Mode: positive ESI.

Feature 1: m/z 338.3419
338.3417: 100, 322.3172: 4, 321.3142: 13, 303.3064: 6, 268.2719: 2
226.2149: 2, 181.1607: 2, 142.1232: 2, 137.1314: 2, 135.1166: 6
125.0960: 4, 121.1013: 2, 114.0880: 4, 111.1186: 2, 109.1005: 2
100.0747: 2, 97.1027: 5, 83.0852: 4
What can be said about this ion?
Likely the lipid FA 22:1 amide (C22H43NO, [M+H]+). Elutes at 8.2 min.

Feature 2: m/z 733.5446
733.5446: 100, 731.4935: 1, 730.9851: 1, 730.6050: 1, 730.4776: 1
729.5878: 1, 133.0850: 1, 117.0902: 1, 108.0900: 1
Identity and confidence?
Composition C38H78NaO11+; not identified further. Another ion of the same compound would help confirm this. Elutes at 8.3 min.

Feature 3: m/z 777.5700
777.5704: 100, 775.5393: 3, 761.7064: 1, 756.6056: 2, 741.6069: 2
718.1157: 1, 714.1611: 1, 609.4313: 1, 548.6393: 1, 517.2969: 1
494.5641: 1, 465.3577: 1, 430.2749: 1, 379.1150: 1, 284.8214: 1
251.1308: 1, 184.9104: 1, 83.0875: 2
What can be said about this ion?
Ion formula probably C40H82NaO12+. Another ion of the same compound would help confirm this. Elutes at 8.3 min.

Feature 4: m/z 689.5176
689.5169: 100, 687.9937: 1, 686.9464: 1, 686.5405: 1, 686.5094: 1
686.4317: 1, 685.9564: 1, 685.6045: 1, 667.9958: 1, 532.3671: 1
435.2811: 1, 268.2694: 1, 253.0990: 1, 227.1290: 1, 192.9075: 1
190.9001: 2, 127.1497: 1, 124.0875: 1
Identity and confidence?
Ion formula probably C36H74NaO10+. Another ion of the same compound would help confirm this. Elutes at 8.3 min.

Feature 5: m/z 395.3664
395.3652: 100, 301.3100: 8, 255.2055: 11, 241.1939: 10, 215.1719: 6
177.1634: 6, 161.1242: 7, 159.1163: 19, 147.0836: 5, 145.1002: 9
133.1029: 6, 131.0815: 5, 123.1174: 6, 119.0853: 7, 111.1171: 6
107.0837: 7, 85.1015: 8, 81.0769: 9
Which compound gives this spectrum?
Ion formula probably C29H47+. Elutes at 8.3 min.

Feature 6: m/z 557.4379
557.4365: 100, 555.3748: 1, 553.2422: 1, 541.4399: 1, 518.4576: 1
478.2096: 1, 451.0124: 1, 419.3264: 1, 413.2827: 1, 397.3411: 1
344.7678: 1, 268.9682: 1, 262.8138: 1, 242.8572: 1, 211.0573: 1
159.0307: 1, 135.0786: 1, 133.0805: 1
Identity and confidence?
Ion formula probably C30H62NaO7+. Another ion of the same compound would help confirm this. Elutes at 8.3 min.

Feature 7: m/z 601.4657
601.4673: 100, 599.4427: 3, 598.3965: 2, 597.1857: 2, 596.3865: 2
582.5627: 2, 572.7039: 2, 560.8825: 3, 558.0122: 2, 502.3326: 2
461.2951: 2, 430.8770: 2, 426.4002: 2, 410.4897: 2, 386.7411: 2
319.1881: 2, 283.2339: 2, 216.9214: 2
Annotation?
Composition C32H66NaO8+; not identified further. Another ion of the same compound would help confirm this. Elutes at 8.3 min.

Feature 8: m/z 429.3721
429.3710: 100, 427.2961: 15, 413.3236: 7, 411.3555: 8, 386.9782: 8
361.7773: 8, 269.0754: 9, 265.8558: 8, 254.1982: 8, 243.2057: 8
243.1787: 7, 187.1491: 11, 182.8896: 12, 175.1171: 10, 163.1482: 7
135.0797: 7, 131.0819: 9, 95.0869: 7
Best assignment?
Ion formula probably C29H49O2+. Elutes at 8.4 min.

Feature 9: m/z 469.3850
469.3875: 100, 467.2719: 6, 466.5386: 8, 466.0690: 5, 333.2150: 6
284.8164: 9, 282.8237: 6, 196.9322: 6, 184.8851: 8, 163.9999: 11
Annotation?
Ion formula probably C26H54NaO5+. Another ion of the same compound would help confirm this. Elutes at 8.4 min.

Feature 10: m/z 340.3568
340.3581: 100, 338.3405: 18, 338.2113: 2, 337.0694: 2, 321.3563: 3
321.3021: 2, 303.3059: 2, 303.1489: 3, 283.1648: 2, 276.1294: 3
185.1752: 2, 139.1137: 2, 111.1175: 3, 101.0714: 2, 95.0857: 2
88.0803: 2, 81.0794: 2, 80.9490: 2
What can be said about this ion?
Composition C22H46NO+; not identified further. This scan alone may not settle the call. Elutes at 8.4 min.

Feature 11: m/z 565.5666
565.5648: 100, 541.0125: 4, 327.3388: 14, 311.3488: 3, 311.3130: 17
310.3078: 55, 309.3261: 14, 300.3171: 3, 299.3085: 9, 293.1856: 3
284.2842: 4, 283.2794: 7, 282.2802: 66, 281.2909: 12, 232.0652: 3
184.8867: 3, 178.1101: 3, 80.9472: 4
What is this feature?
Composition C36H73N2O2+; not identified further. This scan alone may not settle the call. Elutes at 8.8 min.

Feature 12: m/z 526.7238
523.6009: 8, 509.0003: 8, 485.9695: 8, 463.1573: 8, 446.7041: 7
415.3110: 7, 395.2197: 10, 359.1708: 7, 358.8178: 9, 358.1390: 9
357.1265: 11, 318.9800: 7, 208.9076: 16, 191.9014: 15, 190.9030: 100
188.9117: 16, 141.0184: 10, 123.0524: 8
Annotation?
Likely inorganic or metal-containing ion. This scan alone may not settle the call. Elutes at 9.0 min.

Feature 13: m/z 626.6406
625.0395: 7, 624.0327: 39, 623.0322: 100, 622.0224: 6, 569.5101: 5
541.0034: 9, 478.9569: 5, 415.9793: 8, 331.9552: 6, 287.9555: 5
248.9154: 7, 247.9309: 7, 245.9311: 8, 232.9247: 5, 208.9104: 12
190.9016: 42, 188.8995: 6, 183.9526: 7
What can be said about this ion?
Likely inorganic or metal-containing ion. Elutes at 9.1 min.

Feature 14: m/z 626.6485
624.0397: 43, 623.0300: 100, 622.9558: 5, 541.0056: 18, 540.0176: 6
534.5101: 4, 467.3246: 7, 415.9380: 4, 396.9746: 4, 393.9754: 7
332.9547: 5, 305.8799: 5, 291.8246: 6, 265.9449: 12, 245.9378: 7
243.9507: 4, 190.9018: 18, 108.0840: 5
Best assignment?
Likely inorganic or metal-containing ion. Elutes at 9.2 min.

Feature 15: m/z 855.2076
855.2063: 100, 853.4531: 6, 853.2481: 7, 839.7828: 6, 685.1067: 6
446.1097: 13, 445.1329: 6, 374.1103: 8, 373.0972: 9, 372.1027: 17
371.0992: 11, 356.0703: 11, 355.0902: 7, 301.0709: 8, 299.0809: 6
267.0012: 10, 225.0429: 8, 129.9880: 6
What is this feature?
Ion formula probably C42H40NaO18+. This scan alone may not settle the call. Elutes at 9.3 min.

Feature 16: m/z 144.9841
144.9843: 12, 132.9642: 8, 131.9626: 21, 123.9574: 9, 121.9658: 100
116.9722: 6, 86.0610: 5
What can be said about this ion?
Likely inorganic or metal-containing ion. This scan alone may not settle the call. Elutes at 9.4 min.

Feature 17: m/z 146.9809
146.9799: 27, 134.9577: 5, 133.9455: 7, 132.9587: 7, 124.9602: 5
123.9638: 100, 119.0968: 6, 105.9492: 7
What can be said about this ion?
Likely inorganic or metal-containing ion. Elutes at 9.9 min.

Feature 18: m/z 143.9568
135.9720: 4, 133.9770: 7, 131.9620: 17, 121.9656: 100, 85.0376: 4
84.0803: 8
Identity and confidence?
Likely inorganic or metal-containing ion. This scan alone may not settle the call. Elutes at 9.9 min.

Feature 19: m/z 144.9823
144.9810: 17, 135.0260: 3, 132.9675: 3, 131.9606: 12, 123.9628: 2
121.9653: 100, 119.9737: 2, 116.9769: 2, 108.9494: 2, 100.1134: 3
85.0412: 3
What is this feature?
Likely inorganic or metal-containing ion. Elutes at 10.0 min.

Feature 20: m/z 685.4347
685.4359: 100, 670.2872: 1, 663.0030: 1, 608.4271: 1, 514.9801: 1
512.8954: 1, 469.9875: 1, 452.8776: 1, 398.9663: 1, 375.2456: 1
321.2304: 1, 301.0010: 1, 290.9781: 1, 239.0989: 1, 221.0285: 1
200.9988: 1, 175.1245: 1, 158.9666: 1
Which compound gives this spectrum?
Composition C42H63NaO4P+; not identified further. Another ion of the same compound would help confirm this. Elutes at 10.0 min.

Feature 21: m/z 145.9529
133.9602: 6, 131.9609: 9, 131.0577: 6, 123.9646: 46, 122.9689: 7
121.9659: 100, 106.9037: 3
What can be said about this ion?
Likely inorganic or metal-containing ion. Elutes at 10.2 min.

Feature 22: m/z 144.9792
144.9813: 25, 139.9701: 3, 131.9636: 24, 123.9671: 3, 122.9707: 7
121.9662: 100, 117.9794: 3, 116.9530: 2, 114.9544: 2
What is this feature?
Likely inorganic or metal-containing ion. Elutes at 10.3 min.

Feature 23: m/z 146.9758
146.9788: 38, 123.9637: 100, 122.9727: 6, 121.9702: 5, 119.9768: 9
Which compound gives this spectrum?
Likely inorganic or metal-containing ion. Elutes at 10.3 min.

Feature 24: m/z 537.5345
537.5368: 87 C34H69N2O2+ (precursor), 497.0034: 5, 489.8114: 8, 467.8281: 3, 426.8016: 6
381.8029: 4, 336.7997: 4, 300.8717: 4, 300.3105: 10, 299.3079: 35
284.2882: 5, 283.2808: 22, 282.2779: 100 C18H36NO+, 281.2946: 20 C18H37N2+, 258.9557: 3
233.0293: 3, 226.8837: 4, 198.9821: 4
Best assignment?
Likely formula C34H68N2O2 ([M+H]+, ion C34H69N2O2+). This scan alone may not settle the call. Elutes at 10.3 min.
Chance of each structure for C34H68N2O2 [M+H]+: N-[2-(hexadecanoylamino)ethyl]hexadecanamide, CCCCCCCCCCCCCCCC(=O)NCCNC(=O)CCCCCCCCCCCCCCC: 31%; 2-hexyl-N-[2-(2-hexyldecanoylamino)ethyl]decanamide, CCCCCCCCC(CCCCCC)C(=O)NCCNC(=O)C(CCCCCC)CCCCCCCC: 4%; something else: 65%

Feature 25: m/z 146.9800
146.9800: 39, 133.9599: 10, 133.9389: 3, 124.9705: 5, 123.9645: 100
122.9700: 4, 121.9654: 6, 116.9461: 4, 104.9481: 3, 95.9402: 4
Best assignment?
Likely inorganic or metal-containing ion. Elutes at 10.4 min.

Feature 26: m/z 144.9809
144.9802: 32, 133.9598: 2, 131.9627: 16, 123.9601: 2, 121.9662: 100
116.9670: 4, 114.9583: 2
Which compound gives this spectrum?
Likely inorganic or metal-containing ion. Elutes at 10.5 min.
